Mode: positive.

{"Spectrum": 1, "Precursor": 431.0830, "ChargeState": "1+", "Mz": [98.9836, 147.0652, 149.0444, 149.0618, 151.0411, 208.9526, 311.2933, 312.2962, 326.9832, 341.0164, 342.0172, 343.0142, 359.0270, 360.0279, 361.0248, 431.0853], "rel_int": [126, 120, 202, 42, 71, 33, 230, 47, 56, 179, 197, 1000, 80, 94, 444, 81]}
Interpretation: Reads as metal adduct ion. Eluted at 27.4 min.

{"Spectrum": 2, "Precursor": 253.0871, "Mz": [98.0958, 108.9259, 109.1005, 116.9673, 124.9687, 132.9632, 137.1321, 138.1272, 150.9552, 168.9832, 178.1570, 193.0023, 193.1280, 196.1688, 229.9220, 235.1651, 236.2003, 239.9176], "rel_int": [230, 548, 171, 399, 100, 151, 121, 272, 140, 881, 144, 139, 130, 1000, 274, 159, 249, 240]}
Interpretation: Fragments with one fitting formula: 109.1005 C8H13+. Eluted at 26.8 min.

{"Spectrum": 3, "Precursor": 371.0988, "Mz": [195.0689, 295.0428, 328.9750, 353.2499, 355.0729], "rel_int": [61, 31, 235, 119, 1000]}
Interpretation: Reads as siloxane background ion. A better scan would help confirm this. Eluted at 27.0 min.

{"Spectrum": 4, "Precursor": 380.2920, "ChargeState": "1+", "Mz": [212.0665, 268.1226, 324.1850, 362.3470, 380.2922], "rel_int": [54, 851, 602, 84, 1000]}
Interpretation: Composition C26H38NO+; not identified further. A better scan would help confirm this. Much of the strong signal is not assigned to this ion. Eluted at 27.2 min.

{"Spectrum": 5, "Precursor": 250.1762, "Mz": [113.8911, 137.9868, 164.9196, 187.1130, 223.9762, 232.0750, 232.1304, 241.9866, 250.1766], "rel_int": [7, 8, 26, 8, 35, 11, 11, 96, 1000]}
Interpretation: Composition C13H25NNaO2+; not identified further. Another ion of the same compound would help confirm this. Eluted at 26.7 min.

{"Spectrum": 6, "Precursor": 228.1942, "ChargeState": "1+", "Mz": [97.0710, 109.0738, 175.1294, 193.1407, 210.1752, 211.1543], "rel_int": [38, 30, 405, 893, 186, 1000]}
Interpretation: Composition C13H26NO2+; not identified further. A better scan would help confirm this. Much of the strong signal is not assigned to this ion. Eluted at 26.7 min.

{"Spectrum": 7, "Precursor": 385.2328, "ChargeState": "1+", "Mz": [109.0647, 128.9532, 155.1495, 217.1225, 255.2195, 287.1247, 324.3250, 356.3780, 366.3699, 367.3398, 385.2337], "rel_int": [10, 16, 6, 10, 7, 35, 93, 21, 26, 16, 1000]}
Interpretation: Ion formula probably C22H34NaO4+. A better scan would help confirm this. Eluted at 27.6 min.

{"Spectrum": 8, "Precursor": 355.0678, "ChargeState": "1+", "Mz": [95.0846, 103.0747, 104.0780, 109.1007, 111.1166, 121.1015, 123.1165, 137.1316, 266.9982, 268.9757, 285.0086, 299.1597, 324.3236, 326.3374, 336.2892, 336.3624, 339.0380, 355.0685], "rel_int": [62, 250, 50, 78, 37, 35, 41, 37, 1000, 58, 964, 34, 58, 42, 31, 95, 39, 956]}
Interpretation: Reads as siloxane background ion. Eluted at 27.5 min.

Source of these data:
Organism: Homo sapiens
Acquired on: LTQ Orbitrap Velos
Treatment: MERS-CoV expressing RFP infection
Method: lipidomics, positive mode
Material: Calu-3 2B4 cells
Time: 0 hours
Study: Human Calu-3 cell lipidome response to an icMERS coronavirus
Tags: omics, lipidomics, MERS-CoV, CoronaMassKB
